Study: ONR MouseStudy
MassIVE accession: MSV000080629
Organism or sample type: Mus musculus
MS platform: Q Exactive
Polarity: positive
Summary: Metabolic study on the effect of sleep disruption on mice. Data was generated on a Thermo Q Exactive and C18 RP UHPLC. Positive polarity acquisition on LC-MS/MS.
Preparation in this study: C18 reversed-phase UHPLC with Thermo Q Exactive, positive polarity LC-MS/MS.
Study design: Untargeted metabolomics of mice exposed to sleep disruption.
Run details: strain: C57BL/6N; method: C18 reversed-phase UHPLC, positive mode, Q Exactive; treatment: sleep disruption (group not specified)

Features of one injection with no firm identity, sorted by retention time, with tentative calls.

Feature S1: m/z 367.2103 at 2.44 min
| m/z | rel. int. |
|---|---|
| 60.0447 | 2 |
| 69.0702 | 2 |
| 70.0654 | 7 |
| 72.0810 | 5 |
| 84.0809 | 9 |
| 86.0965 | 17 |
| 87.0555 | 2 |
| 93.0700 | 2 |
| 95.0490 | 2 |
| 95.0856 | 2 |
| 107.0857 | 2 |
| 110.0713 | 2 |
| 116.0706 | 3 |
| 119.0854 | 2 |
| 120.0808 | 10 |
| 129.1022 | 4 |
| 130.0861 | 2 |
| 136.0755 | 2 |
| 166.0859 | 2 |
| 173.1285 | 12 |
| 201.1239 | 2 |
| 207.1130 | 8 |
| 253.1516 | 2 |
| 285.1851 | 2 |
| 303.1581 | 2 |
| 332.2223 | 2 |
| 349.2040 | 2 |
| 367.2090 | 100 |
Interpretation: Low-mass fragments fit 120.0808 C8H10N+, 119.0854 C9H11+, 116.0706 C5H10NO2+, 107.0857 C8H11+, 95.0856 C7H11+, 93.0700 C7H9+, 87.0555 C3H7N2O+, 86.0965 C5H12N+, 84.0809 C5H10N+, 72.0810 C4H10N+, 70.0654 C4H8N+, 69.0702 C5H9+, 60.0447 C2H6NO+. Commonly read as 120.0808 (phenylalanine immonium), 86.0965 (leucine or isoleucine immonium), 84.0809 (lysine or pipecolate immonium), though other structures fit. Formula: undetermined. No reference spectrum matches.

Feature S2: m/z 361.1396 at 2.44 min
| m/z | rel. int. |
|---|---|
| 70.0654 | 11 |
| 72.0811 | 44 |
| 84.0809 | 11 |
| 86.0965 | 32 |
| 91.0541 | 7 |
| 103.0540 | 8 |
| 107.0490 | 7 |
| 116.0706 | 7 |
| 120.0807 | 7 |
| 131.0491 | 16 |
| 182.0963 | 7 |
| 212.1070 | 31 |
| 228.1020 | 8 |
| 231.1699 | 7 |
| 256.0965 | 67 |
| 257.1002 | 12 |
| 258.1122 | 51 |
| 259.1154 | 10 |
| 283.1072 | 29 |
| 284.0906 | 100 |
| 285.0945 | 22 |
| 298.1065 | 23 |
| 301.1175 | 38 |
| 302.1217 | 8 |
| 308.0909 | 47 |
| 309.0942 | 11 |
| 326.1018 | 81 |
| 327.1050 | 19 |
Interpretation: Losses from the precursor: H2O + NH3 to 326.1018, C2H4O2 to 301.1175. Low-mass fragments fit 120.0807 C8H10N+, 116.0706 C5H10NO2+, 103.0540 C8H7+, 91.0541 C7H7+, 86.0965 C5H12N+, 84.0809 C5H10N+, 72.0811 C4H10N+, 70.0654 C4H8N+. Commonly read as 86.0965 (leucine or isoleucine immonium), though other structures fit. Ranked ion formulas (unconfirmed): C18H21N2O6+ (score 0.47, explains 80%). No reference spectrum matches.

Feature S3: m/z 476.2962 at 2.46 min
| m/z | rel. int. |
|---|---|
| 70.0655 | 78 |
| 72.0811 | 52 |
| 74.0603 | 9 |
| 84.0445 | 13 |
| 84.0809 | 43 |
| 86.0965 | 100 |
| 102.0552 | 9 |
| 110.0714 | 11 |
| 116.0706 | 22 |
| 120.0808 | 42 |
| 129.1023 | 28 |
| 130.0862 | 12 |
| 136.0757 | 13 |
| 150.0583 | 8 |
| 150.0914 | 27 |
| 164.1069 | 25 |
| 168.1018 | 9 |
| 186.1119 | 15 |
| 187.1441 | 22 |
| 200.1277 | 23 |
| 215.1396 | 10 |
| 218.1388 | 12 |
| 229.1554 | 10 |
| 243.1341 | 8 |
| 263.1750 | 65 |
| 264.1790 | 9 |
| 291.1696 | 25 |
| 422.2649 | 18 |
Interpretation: Losses from the precursor: 3 H2O to 422.2649. Low-mass fragments fit 150.0914 C9H12NO+, 136.0757 C8H10NO+, 120.0808 C8H10N+, 116.0706 C5H10NO2+, 102.0552 C4H8NO2+, 86.0965 C5H12N+, 84.0809 C5H10N+, 84.0445 C4H6NO+, 74.0603 C3H8NO+, 72.0811 C4H10N+, 70.0655 C4H8N+. Commonly read as 120.0808 (phenylalanine immonium), 86.0965 (leucine or isoleucine immonium), 84.0809 (lysine or pipecolate immonium), though other structures fit. Ranked ion formulas (unconfirmed): C22H42N3O8+ (score 0.19, explains 88%). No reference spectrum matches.

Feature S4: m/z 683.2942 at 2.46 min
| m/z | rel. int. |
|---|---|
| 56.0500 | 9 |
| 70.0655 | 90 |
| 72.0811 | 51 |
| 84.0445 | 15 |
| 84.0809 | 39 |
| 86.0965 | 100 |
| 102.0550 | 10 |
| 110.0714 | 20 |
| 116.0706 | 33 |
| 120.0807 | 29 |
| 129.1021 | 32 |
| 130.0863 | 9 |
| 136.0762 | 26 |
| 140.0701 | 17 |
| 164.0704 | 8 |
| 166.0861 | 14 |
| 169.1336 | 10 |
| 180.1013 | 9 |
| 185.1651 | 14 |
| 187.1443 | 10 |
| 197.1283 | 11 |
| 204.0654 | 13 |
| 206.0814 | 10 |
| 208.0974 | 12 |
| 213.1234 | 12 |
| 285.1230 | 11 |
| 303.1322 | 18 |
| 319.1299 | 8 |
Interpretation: Low-mass fragments fit 136.0762 C8H10NO+, 130.0863 C6H12NO2+, 120.0807 C8H10N+, 116.0706 C5H10NO2+, 102.0550 C4H8NO2+, 86.0965 C5H12N+, 84.0809 C5H10N+, 84.0445 C4H6NO+, 72.0811 C4H10N+, 70.0655 C4H8N+, 56.0500 C3H6N+. Commonly read as 136.0762 (tyrosine immonium), 120.0807 (phenylalanine immonium), 86.0965 (leucine or isoleucine immonium), though other structures fit. Formula: undetermined. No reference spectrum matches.

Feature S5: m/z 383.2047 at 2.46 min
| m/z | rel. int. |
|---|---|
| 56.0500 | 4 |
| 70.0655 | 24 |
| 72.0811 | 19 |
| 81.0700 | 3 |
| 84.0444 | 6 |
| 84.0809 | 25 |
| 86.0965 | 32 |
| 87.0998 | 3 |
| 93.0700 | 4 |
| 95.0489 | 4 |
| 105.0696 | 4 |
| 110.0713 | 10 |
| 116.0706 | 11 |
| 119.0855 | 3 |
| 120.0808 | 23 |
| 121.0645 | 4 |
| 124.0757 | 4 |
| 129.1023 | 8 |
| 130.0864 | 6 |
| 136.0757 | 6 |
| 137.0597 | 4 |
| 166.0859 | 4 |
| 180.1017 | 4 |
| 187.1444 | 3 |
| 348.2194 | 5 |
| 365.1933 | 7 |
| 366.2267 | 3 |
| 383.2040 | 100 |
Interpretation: Losses from the precursor: H2O to 365.1933. Low-mass fragments fit 130.0864 C6H12NO2+, 124.0757 C7H10NO+, 120.0808 C8H10N+, 119.0855 C9H11+, 116.0706 C5H10NO2+, 105.0696 C8H9+, 93.0700 C7H9+, 86.0965 C5H12N+, 84.0809 C5H10N+, 84.0444 C4H6NO+, 81.0700 C6H9+, 72.0811 C4H10N+, 70.0655 C4H8N+, 56.0500 C3H6N+. Commonly read as 120.0808 (phenylalanine immonium), 86.0965 (leucine or isoleucine immonium), 84.0809 (lysine or pipecolate immonium), though other structures fit. Formula: undetermined. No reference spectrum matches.

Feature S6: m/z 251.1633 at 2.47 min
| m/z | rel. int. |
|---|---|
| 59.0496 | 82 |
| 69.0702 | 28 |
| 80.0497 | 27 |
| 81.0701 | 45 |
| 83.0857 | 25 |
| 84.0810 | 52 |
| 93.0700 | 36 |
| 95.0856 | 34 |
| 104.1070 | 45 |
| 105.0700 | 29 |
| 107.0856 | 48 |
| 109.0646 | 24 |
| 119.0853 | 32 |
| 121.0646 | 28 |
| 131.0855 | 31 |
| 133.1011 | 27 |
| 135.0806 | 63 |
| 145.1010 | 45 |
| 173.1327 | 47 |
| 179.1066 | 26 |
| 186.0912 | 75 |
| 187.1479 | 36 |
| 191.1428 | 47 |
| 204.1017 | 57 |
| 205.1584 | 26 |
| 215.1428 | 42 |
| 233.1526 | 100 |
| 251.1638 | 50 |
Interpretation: Losses from the precursor: H2O to 233.1526, 2 H2O to 215.1428, C2H4O2 to 191.1428, CH2O2 + H2O to 187.1479. Low-mass fragments fit 173.1327 C13H17+, 145.1010 C11H13+, 135.0806 C9H11O+, 131.0855 C10H11+, 119.0853 C9H11+, 107.0856 C8H11+, 105.0700 C8H9+, 104.1070 C5H14NO+, 95.0856 C7H11+, 93.0700 C7H9+, 84.0810 C5H10N+, 83.0857 C6H11+, 81.0701 C6H9+, 69.0702 C5H9+, 59.0496 C3H7O+. Commonly read as 104.1070 (choline), 84.0810 (lysine or pipecolate immonium), though other structures fit. Formula: undetermined. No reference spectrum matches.

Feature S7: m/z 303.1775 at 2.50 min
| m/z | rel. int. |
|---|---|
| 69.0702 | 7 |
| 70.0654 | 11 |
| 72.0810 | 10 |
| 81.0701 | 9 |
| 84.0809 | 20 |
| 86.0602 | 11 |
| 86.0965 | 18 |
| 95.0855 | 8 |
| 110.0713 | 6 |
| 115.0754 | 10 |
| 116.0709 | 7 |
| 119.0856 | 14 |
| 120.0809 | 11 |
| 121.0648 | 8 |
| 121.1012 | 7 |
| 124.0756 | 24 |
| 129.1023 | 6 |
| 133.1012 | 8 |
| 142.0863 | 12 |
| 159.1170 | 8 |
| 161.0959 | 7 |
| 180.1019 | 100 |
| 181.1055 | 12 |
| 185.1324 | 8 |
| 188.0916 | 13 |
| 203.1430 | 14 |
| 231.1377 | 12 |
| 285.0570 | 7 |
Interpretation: Low-mass fragments fit 159.1170 C12H15+, 120.0809 C8H10N+, 119.0856 C9H11+, 116.0709 C5H10NO2+, 95.0855 C7H11+, 86.0965 C5H12N+, 86.0602 C4H8NO+, 84.0809 C5H10N+, 81.0701 C6H9+, 72.0810 C4H10N+, 70.0654 C4H8N+, 69.0702 C5H9+. Commonly read as 86.0965 (leucine or isoleucine immonium), 84.0809 (lysine or pipecolate immonium), though other structures fit. Formula: undetermined. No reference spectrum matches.

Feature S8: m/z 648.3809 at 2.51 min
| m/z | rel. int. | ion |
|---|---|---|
| 69.0338 | 13 | C4H5O+ |
| 70.0655 | 17 |  |
| 72.0810 | 8 |  |
| 73.0287 | 4 | C3H5O2+ |
| 83.0493 | 8 | C5H7O+ |
| 84.0809 | 7 |  |
| 86.0965 | 28 |  |
| 87.0442 | 34 | C4H7O2+ |
| 89.0598 | 100 | C4H9O2+ |
| 99.0441 | 30 | C5H7O2+ |
| 111.0441 | 16 | C6H7O2+ |
| 120.0807 | 6 |  |
| 125.0595 | 7 | C7H9O2+ |
| 129.1022 | 6 |  |
| 131.0703 | 6 | C6H11O3+ |
| 133.0859 | 57 |  |
| 137.0596 | 5 | C8H9O2+ |
| 155.0702 | 18 | C8H11O3+ |
| 173.0808 | 6 | C8H13O4+ |
| 177.1120 | 10 | C8H17O4+ |
| 199.0956 | 4 | C10H15O4+ |
| 245.1859 | 6 |  |
| 447.3477 | 4 |  |
Interpretation: Best ion formula, uncertain: C28H58NO15+.

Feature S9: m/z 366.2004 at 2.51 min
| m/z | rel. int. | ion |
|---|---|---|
| 60.0448 | 7 | C2H6NO+ |
| 70.0655 | 7 | C4H8N+ |
| 72.0811 | 8 | C4H10N+ |
| 84.0809 | 22 | C5H10N+ |
| 86.0965 | 52 | C5H12N+ |
| 87.0554 | 9 | C3H7N2O+ |
| 120.0808 | 20 | C8H10N+ |
| 128.1069 | 4 | C7H14NO+ |
| 137.0457 | 7 |  |
| 166.0863 | 13 | C9H12NO2+ |
| 173.1285 | 100 | C8H17N2O2+ |
| 174.1320 | 10 |  |
| 201.1234 | 20 | C9H17N2O3+ |
| 287.0549 | 6 |  |
Interpretation: [M+H]+ of C18H27N3O5; a weak lead is Ser-Leu-Phe, CC(C)CC(NC(=O)C(N)CO)C(=O)NC(Cc1ccccc1)C(=O)O or something close to it. Class: Polypeptides.
Possible structures for C18H27N3O5 [M+H]+ (probability): Ser-Leu-Phe, CC(C)CC(NC(=O)C(N)CO)C(=O)NC(Cc1ccccc1)C(=O)O 0.26; Ser-Ile-Phe, CCC(C)C(NC(=O)C(N)CO)C(=O)NC(Cc1ccccc1)C(=O)O 0.07; not listed 0.67

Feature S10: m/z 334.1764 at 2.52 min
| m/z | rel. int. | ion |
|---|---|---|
| 69.0701 | 5 | C5H9+ |
| 70.0655 | 13 | C4H8N+ |
| 72.0811 | 10 | C4H10N+ |
| 81.0701 | 8 | C6H9+ |
| 84.0809 | 16 | C5H10N+ |
| 86.0965 | 15 | C5H12N+ |
| 89.0597 | 5 |  |
| 93.0699 | 6 | C7H9+ |
| 95.0491 | 6 | C6H7O+ |
| 95.0855 | 9 | C7H11+ |
| 107.0855 | 8 | C8H11+ |
| 119.0856 | 8 | C9H11+ |
| 120.0808 | 10 | C8H10N+ |
| 121.1012 | 7 |  |
| 124.0757 | 6 | C7H10NO+ |
| 130.0861 | 7 | C6H12NO2+ |
| 133.1012 | 6 |  |
| 137.0458 | 41 |  |
| 146.0270 | 7 |  |
| 149.0597 | 14 | C9H9O2+ |
| 194.0814 | 7 | C10H12NO3+ |
| 223.1696 | 10 | C14H23O2+ |
| 235.1691 | 10 | C15H23O2+ |
| 274.1546 | 51 | C15H20N3O2+ |
| 275.1587 | 10 |  |
| 316.1651 | 71 | C17H22N3O3+ |
| 317.1680 | 19 |  |
| 334.1745 | 100 | C17H24N3O4+ precursor |
Interpretation: Ion C17H24N3O4+, likely [M+H]+ of C17H23N3O4; structure open. This scan alone may not settle the call.

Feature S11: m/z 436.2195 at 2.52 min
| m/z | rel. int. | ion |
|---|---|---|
| 56.0501 | 5 | C3H6N+ |
| 70.0654 | 27 | C4H8N+ |
| 72.0811 | 40 | C4H10N+ |
| 74.0603 | 20 | C3H8NO+ |
| 84.0447 | 6 | C4H6NO+ |
| 84.0809 | 25 | C5H10N+ |
| 86.0965 | 100 | C5H12N+ |
| 110.0713 | 7 | C5H8N3+ |
| 116.0706 | 16 | C5H10NO2+ |
| 120.0807 | 24 | C8H10N+ |
| 129.1022 | 15 |  |
| 133.0965 | 6 |  |
| 143.1178 | 20 | C7H15N2O+ |
| 166.0862 | 25 | C9H12NO2+ |
| 171.1129 | 12 | C8H15N2O2+ |
| 180.1018 | 44 | C10H14NO2+ |
| 185.1649 | 37 | C10H21N2O+ |
| 213.1601 | 13 | C11H21N2O2+ |
| 223.1081 | 9 | C11H15N2O3+ |
| 265.0844 | 5 | C12H18KO4+ |
| 267.1337 | 12 | C13H19N2O4+ |
| 291.0635 | 8 | C13H16KO5+ |
| 324.1892 | 6 |  |
| 348.1228 | 26 |  |
| 349.1256 | 8 |  |
| 392.2795 | 7 |  |
| 419.1920 | 14 | C20H32KN2O5+ |
| 436.2224 | 39 | C20H35KN3O5+ precursor |
Interpretation: Best ion formula, uncertain: C20H35KN3O5+. Another ion of the same compound would help confirm this.

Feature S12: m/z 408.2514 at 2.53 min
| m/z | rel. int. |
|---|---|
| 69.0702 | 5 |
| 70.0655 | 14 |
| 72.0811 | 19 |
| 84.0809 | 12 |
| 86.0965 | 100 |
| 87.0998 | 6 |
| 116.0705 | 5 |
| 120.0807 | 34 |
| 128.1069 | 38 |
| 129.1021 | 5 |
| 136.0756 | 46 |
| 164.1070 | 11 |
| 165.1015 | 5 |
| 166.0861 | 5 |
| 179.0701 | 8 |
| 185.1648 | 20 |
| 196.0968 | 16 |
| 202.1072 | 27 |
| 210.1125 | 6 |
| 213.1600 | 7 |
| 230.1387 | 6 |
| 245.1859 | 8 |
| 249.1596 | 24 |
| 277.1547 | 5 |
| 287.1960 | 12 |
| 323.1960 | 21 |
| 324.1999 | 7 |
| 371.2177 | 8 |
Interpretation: Low-mass fragments fit 120.0807 C8H10N+, 116.0705 C5H10NO2+, 86.0965 C5H12N+, 84.0809 C5H10N+, 72.0811 C4H10N+, 70.0655 C4H8N+. Commonly read as 120.0807 (phenylalanine immonium), 86.0965 (leucine or isoleucine immonium), though other structures fit. Formula: undetermined. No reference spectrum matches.

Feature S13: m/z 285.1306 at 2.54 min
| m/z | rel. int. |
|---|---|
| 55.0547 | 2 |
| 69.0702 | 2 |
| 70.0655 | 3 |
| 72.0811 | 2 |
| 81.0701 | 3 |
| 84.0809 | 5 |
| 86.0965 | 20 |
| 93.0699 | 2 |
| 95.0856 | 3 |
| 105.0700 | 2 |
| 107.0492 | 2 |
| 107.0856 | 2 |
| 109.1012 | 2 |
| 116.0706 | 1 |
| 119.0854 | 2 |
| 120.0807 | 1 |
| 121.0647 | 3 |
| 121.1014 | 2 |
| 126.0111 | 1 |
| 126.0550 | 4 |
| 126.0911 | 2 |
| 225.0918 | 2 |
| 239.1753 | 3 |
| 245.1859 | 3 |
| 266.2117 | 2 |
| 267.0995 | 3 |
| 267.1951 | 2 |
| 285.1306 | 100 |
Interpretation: Low-mass fragments fit 120.0807 C8H10N+, 119.0854 C9H11+, 116.0706 C5H10NO2+, 109.1012 C8H13+, 107.0856 C8H11+, 107.0492 C7H7O+, 105.0700 C8H9+, 95.0856 C7H11+, 93.0699 C7H9+, 86.0965 C5H12N+, 84.0809 C5H10N+, 81.0701 C6H9+, 72.0811 C4H10N+, 70.0655 C4H8N+, 69.0702 C5H9+, 55.0547 C4H7+. Commonly read as 86.0965 (leucine or isoleucine immonium), 84.0809 (lysine or pipecolate immonium), though other structures fit. Formula: undetermined. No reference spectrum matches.

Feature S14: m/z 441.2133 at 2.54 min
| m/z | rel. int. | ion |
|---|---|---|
| 55.0548 | 7 | C4H7+ |
| 70.0655 | 27 | C4H8N+ |
| 72.0811 | 20 | C4H10N+ |
| 84.0809 | 11 | C5H10N+ |
| 86.0965 | 46 | C5H12N+ |
| 97.0761 | 26 | C5H9N2+ |
| 98.0601 | 62 | C5H8NO+ |
| 110.0714 | 5 | C5H8N3+ |
| 114.1026 | 14 | C5H12N3+ |
| 115.0866 | 16 | C5H11N2O+ |
| 116.0706 | 18 | C5H10NO2+ |
| 120.0808 | 12 | C8H10N+ |
| 129.1022 | 8 |  |
| 130.1227 | 4 | C7H16NO+ |
| 140.0817 | 7 | C6H10N3O+ |
| 157.1086 | 21 | C6H13N4O+ |
| 166.0861 | 4 | C9H12NO2+ |
| 185.1649 | 15 | C10H21N2O+ |
| 199.1806 | 5 | C11H23N2O+ |
| 213.1599 | 18 | C11H21N2O2+ |
| 215.1397 | 4 | C10H19N2O3+ |
| 225.0912 | 40 | C15H13O2+ |
| 226.0946 | 5 |  |
| 227.1756 | 5 | C12H23N2O2+ |
| 229.1548 | 22 | C11H21N2O3+ |
| 267.1013 | 20 | C17H15O3+ |
| 285.1116 | 19 | C17H17O4+ |
| 441.2131 | 100 | C23H29N4O5+ precursor |
Interpretation: Ion C23H29N4O5+, likely [M+H]+ of C23H28N4O5; structure open.
Possible structures for C23H28N4O5 [M+H]+ (probability): N=C(N)NCCCCNC(=O)C1c2cc(CCC(=O)O)ccc2OC1c1ccc(O)cc1 (in silico) 0.13; N=C(N)NCCCCNC(=O)C1C(c2ccc(O)cc2)C(C(=O)O)C1c1ccc(O)cc1 (in silico) 0.03; not listed 0.84

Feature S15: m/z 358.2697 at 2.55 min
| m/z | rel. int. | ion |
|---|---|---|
| 86.0965 | 100 | C5H12N+ |
| 87.0997 | 5 |  |
| 199.1804 | 45 | C11H23N2O+ |
| 200.1838 | 5 |  |
| 227.1755 | 15 | C12H23N2O2+ |
| 245.1857 | 5 | C12H25N2O3+ |
Interpretation: Ion C18H36N3O4+, likely [M+H]+ of C18H35N3O4; structure open.
Possible structures for C18H35N3O4 [M+H]+ (probability): Leu-leu-leu, CC(C)CC(N)C(=O)NC(CC(C)C)C(=O)NC(CC(C)C)C(=O)O 0.15; Ile-Ile-Ile, CCC(C)C(N)C(=O)NC(C(=O)NC(C(=O)O)C(C)CC)C(C)CC 0.04; not listed 0.81

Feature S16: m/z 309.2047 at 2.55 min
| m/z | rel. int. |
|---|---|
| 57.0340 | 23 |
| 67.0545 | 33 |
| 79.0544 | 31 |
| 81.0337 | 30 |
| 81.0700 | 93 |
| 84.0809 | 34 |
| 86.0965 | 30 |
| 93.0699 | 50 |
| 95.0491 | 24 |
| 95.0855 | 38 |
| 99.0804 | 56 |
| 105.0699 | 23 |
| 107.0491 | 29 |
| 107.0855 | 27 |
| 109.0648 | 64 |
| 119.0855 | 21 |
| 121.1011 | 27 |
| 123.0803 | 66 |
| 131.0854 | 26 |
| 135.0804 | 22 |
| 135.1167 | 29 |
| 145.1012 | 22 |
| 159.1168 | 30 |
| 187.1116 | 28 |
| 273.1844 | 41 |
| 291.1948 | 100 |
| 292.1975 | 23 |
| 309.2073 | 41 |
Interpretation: Losses from the precursor: H2O to 291.1948, 2 H2O to 273.1844. Low-mass fragments fit 159.1168 C12H15+, 145.1012 C11H13+, 135.1167 C10H15+, 131.0854 C10H11+, 119.0855 C9H11+, 107.0855 C8H11+, 105.0699 C8H9+, 95.0855 C7H11+, 93.0699 C7H9+, 86.0965 C5H12N+, 84.0809 C5H10N+, 81.0700 C6H9+, 81.0337 C5H5O+, 79.0544 C6H7+, 67.0545 C5H7+, 57.0340 C3H5O+. Commonly read as 86.0965 (leucine or isoleucine immonium), 84.0809 (lysine or pipecolate immonium), though other structures fit. Formula: undetermined. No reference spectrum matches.

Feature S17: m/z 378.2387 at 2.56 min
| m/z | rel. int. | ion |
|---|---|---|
| 57.0340 | 10 | C3H5O+ |
| 70.0655 | 11 | C4H8N+ |
| 72.0811 | 36 | C4H10N+ |
| 74.0603 | 8 | C3H8NO+ |
| 81.0700 | 15 | C6H9+ |
| 84.0809 | 9 | C5H10N+ |
| 85.0649 | 9 | C5H9O+ |
| 86.0965 | 100 | C5H12N+ |
| 87.0998 | 27 |  |
| 93.0699 | 8 | C7H9+ |
| 95.0855 | 18 | C7H11+ |
| 97.0648 | 9 | C6H9O+ |
| 107.0854 | 10 | C8H11+ |
| 109.1012 | 12 | C8H13+ |
| 111.0804 | 9 | C7H11O+ |
| 120.0807 | 40 | C8H10N+ |
| 123.0804 | 10 | C8H11O+ |
| 155.1067 | 14 | C9H15O2+ |
| 176.1069 | 19 | C11H14NO+ |
| 185.1648 | 36 | C10H21N2O+ |
| 186.1683 | 35 |  |
| 213.1601 | 13 | C11H21N2O2+ |
| 214.1631 | 16 |  |
| 221.1288 | 16 | C12H17N2O2+ |
| 249.1232 | 9 | C13H17N2O3+ |
| 267.1674 | 8 |  |
| 291.1949 | 23 | C18H27O3+ |
| 309.2057 | 9 | C18H29O4+ |
Interpretation: [M+H]+ of C20H31N3O4; a weak lead is Val-Ile-Phe, CCC(C)C(NC(=O)C(N)C(C)C)C(=O)NC(Cc1ccccc1)C(=O)O or something close to it. Class: Polypeptides.

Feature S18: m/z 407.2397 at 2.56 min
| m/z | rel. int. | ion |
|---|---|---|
| 70.0654 | 12 | C4H8N+ |
| 72.0810 | 10 | C4H10N+ |
| 84.0809 | 11 | C5H10N+ |
| 86.0965 | 100 | C5H12N+ |
| 116.0705 | 5 | C5H10NO2+ |
| 120.0808 | 24 | C8H10N+ |
| 128.1069 | 34 | C7H14NO+ |
| 129.1021 | 5 |  |
| 132.1018 | 6 | C6H14NO2+ |
| 136.0756 | 20 | C8H10NO+ |
| 164.1070 | 14 | C10H14NO+ |
| 166.0860 | 5 | C9H12NO2+ |
| 185.1648 | 5 | C10H21N2O+ |
| 196.1326 | 5 | C11H18NO2+ |
| 210.1126 | 12 | C11H16NO3+ |
| 212.1281 | 5 | C11H18NO3+ |
| 230.1388 | 8 | C11H20NO4+ |
| 243.1340 | 4 | C11H19N2O4+ |
| 245.1857 | 10 | C12H25N2O3+ |
| 249.1598 | 8 |  |
| 287.1960 | 14 | C14H27N2O4+ |
| 323.1961 | 45 | C17H27N2O4+ |
| 324.1994 | 10 |  |
| 353.2066 | 7 | C18H29N2O5+ |
| 371.2177 | 13 | C18H31N2O6+ |
Interpretation: Best ion formula, uncertain: C18H35N2O8+.

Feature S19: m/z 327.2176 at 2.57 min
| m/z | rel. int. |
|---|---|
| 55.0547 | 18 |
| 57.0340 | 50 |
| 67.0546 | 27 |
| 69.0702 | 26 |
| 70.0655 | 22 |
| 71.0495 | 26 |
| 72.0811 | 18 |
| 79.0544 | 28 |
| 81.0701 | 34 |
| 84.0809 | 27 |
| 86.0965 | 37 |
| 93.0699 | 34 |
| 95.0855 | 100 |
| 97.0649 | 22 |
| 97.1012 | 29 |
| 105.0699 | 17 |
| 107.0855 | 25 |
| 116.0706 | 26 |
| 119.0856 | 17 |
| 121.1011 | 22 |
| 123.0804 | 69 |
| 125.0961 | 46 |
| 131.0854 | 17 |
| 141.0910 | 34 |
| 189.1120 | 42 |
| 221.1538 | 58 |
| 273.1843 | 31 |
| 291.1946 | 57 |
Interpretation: Low-mass fragments fit 119.0856 C9H11+, 116.0706 C5H10NO2+, 107.0855 C8H11+, 105.0699 C8H9+, 97.1012 C7H13+, 97.0649 C6H9O+, 95.0855 C7H11+, 93.0699 C7H9+, 86.0965 C5H12N+, 84.0809 C5H10N+, 81.0701 C6H9+, 79.0544 C6H7+, 72.0811 C4H10N+, 71.0495 C4H7O+, 70.0655 C4H8N+, 69.0702 C5H9+, 67.0546 C5H7+, 57.0340 C3H5O+, 55.0547 C4H7+. Commonly read as 86.0965 (leucine or isoleucine immonium), 84.0809 (lysine or pipecolate immonium), 70.0655 (proline immonium), though other structures fit. Formula: undetermined. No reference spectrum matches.
